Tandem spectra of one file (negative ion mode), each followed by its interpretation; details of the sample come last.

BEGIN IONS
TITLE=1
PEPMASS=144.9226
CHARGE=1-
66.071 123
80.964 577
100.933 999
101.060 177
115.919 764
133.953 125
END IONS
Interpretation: Likely inorganic or metal-containing ion. Estimated probability 0.80. tR 255 s. Collision energy 40.

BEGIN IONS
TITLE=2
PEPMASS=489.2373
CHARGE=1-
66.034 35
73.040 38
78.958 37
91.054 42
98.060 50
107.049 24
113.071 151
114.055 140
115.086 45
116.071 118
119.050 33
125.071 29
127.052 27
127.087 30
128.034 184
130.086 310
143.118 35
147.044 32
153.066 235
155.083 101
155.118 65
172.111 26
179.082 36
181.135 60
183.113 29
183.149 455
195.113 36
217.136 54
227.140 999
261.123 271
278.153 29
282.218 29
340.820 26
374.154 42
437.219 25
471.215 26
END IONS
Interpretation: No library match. Ranked ion formulas (unconfirmed): C29H33N2O5-, score 0.14. By mass alone: 128.034 C5H6NO3-, 116.071 C5H10NO2-, 114.055 C5H8NO2-, 113.071 C5H9N2O-. The spectrum may be mixed. tR 255 s. Collision energy 40.

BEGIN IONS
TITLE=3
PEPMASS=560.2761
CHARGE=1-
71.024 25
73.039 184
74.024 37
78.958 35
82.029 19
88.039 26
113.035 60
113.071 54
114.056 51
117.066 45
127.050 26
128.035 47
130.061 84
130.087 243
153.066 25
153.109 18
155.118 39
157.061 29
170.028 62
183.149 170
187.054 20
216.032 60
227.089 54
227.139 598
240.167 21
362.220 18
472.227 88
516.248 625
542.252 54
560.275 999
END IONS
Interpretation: Tentative composition C24H42N5O8S-. Estimated probability 0.73. tR 256 s. Collision energy 40.
Fragment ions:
71.024 = C2H3N2O-
73.039 = C2H5N2O-
74.024 = C2H4NO2-
88.039 = C3H6NO2-
113.035 = C4H5N2O2-
113.071 = C5H9N2O-
114.056 = C5H8NO2-
117.066 = C4H9N2O2-
127.050 = C5H7N2O2-
128.035 = C5H6NO3-
130.061 = C4H8N3O2-
130.087 = C6H12NO2-
153.066 = C7H9N2O2-
155.118 = C8H15N2O-
157.061 = C6H9N2O3-
183.149 = C10H19N2O-
227.139 = C11H19N2O3-
516.248 = C22H38N5O7S- loss of C2H4O
560.275 = precursor

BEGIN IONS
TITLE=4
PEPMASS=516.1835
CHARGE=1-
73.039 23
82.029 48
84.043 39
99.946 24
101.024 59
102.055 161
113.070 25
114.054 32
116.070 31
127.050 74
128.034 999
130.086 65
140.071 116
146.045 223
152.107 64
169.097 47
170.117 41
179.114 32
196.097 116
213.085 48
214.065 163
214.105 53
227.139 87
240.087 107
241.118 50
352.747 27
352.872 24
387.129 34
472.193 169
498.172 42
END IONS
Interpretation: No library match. No formula scored well. Losses from the precursor: CO2 to 472.193. By mass alone: 128.034 C5H6NO3-, 102.055 C4H8NO2-, 101.024 C4H5O3-. tR 254 s. Collision energy 40.

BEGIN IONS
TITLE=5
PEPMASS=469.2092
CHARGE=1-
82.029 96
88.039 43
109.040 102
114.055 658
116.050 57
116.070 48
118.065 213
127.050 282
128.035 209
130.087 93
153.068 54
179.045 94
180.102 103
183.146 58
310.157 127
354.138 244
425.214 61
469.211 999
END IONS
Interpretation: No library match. No formula scored well. By mass alone: 128.035 C5H6NO3-, 118.065 C8H8N-, 116.070 C5H10NO2-, 116.050 C8H6N-, 88.039 C3H6NO2-. tR 254 s. Collision energy 40.

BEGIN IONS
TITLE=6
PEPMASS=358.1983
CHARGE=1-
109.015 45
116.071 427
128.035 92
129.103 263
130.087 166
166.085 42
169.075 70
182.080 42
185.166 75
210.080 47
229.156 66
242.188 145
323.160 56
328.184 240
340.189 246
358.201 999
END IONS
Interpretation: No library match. No formula scored well. Losses from the precursor: CH2O to 328.184, H2O + NH3 to 323.160, C5H7NO3 to 229.156. By mass alone: 128.035 C5H6NO3-, 116.071 C5H10NO2-. tR 255 s. Collision energy 40.

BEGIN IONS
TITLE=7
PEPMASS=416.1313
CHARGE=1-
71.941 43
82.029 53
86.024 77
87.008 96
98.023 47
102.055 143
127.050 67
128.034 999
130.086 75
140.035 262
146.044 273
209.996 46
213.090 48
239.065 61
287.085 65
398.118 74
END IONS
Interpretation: Ion C16H22N3O10-, likely [M-H]- of C16H23N3O10; structure open. Estimated probability 0.84. tR 255 s. Collision energy 40.
Fragment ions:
82.029 = C4H4NO-
86.024 = C3H4NO2-
87.008 = C3H3O3-
98.023 = C4H4NO2-
102.055 = C4H8NO2-
127.050 = C5H7N2O2-
128.034 = C5H6NO3-
130.086 = C6H12NO2-
140.035 = C6H6NO3-
146.044 = C5H8NO4-
213.090 = C14H13O2-
239.065 = C10H11N2O5-
287.085 = C11H15N2O7-
398.118 = C16H20N3O9- loss of H2O

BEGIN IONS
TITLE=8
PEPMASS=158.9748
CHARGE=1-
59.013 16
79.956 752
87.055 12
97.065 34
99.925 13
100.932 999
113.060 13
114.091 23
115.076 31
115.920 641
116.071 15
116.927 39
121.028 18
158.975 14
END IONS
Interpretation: Likely inorganic or metal-containing ion. Estimated probability 0.80. tR 256 s. Collision energy 40.

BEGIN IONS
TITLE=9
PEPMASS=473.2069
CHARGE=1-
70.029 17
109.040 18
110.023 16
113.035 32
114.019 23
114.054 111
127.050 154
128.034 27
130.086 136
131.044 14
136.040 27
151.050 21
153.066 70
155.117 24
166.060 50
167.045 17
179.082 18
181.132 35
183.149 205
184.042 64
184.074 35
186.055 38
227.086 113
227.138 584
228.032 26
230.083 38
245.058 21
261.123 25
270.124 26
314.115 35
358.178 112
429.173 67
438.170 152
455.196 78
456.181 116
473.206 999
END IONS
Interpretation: Probably not a sample metabolite as such: magnesium adduct ion, MgC18H33N4O9-. Estimated probability 0.51. tR 254 s. Collision energy 40.

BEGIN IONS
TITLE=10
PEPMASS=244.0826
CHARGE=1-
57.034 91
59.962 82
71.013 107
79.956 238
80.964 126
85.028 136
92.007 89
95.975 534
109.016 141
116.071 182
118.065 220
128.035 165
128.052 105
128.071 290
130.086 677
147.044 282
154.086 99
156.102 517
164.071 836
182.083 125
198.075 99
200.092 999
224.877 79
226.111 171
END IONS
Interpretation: The ion is C10H14NO6-. Class: Carboxylic acids and derivatives. A better scan would help confirm this. Estimated probability 0.98. tR 255 s. Collision energy 40.
Fragment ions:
57.034 = C3H5O-
71.013 = C3H3O2-
85.028 = C4H5O2-
116.071 = C5H10NO2-
118.065 = C8H8N-
128.035 = C5H6NO3-
128.071 = C6H10NO2-
130.086 = C6H12NO2-
147.044 = C9H7O2- loss of CH7NO4
154.086 = C8H12NO2- loss of C2H2O4
156.102 = C8H14NO2- loss of C2O4
164.071 = C9H10NO2- loss of CH4O4
198.075 = C9H12NO4- loss of CH2O2
200.092 = C9H14NO4- loss of CO2

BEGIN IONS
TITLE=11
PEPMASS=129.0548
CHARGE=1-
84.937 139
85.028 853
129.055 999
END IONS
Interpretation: The ion is C6H9O3-. A better scan would help confirm this. Estimated probability 0.94. tR 255 s. Collision energy 40.
Fragment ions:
85.028 = C4H5O2- loss of C2H4O
129.055 = precursor

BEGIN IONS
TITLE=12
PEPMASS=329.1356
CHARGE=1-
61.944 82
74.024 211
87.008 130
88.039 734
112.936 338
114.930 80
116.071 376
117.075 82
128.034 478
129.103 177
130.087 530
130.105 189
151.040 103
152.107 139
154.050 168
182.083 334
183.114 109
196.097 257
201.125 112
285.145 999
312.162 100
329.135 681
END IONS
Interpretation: Tentative composition C14H21N2O7-. Estimated probability 0.83. tR 256 s. Collision energy 40.
Fragment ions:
74.024 = C2H4NO2-
87.008 = C3H3O3-
88.039 = C3H6NO2-
116.071 = C5H10NO2-
128.034 = C5H6NO3-
129.103 = C6H13N2O-
130.087 = C6H12NO2-
151.040 = C8H7O3-
152.107 = C9H14NO-
154.050 = C7H8NO3-
183.114 = C9H15N2O2-
196.097 = C10H14NO3-
285.145 = C13H21N2O5- loss of CO2
329.135 = precursor

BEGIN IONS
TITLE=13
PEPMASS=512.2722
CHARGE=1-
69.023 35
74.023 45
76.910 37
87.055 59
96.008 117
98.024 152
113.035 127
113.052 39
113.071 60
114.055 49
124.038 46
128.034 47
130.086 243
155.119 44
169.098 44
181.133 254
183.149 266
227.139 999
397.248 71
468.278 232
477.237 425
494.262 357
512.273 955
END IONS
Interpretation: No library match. No formula scored well. Losses from the precursor: CO2 to 468.278. By mass alone: 113.071 C5H9N2O-, 98.024 C4H4NO2-, 96.008 C4H2NO2-, 87.055 C3H7N2O-. tR 254 s. Collision energy 40.

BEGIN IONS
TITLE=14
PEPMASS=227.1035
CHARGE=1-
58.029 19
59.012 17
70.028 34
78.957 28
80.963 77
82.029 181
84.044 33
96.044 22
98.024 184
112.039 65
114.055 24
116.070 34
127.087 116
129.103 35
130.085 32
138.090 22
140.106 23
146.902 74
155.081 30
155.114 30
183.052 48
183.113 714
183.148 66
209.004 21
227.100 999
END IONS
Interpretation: Likely Pyroglutamylvaline, CC(C)C(NC(=O)C1CCC(=O)N1)C(=O)O or a close isomer (C10H16N2O4, [M-H]-). Class: Carboxylic acids and derivatives. Estimated probability 0.75. tR 254 s. Collision energy 40.
Ranked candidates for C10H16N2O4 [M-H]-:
Pyroglutamylvaline, CC(C)C(NC(=O)C1CCC(=O)N1)C(=O)O 75%
2-[(5-oxopyrrolidine-2-carbonyl)amino]pentanoic acid, CCCC(NC(=O)C1CCC(=O)N1)C(=O)O 4%
something else 21%
Fragment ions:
70.028 = C3H4NO-
82.029 = C4H4NO-
84.044 = C4H6NO-
98.024 = C4H4NO2-
112.039 = C5H6NO2-
116.070 = C5H10NO2-
127.087 = C6H11N2O-
129.103 = C6H13N2O- loss of C4H2O3
155.081 = C7H11N2O2- loss of C3H4O2
183.113 = C9H15N2O2- loss of CO2
227.100 = precursor

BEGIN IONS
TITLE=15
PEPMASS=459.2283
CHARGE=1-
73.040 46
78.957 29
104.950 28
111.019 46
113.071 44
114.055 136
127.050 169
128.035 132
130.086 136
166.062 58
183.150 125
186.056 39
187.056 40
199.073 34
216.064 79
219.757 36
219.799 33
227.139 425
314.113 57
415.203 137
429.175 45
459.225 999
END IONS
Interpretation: Ion C20H35N4O6S-, likely [M-H]- of C20H36N4O6S; structure open. A better scan would help confirm this. Estimated probability 0.85. tR 256 s. Collision energy 40.
Fragment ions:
73.040 = C2H5N2O-
111.019 = C4H3N2O2-
113.071 = C5H9N2O-
114.055 = C5H8NO2-
127.050 = C5H7N2O2-
128.035 = C5H6NO3-
130.086 = C6H12NO2-
183.150 = C10H19N2O-
187.056 = C12H11S-
199.073 = C5H15N2O4S-
227.139 = C11H19N2O3-
314.113 = C13H20N3O4S-
429.175 = C18H29N4O6S- loss of C2H6
459.225 = precursor

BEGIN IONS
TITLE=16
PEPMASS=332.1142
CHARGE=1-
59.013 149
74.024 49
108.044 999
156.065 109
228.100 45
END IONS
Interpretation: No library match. Ranked ion formulas (unconfirmed): C17H18NO6-, score 0.90. Top candidate: [M-H]- of C17H19NO6. Under C17H18NO6-: fragment formulas: 228.100 C14H14NO2-, 156.065 C7H10NO3-, 108.044 C6H6NO-, 74.024 C2H4NO2-, 59.013 C2H3O2-. tR 255 s. Collision energy 40.
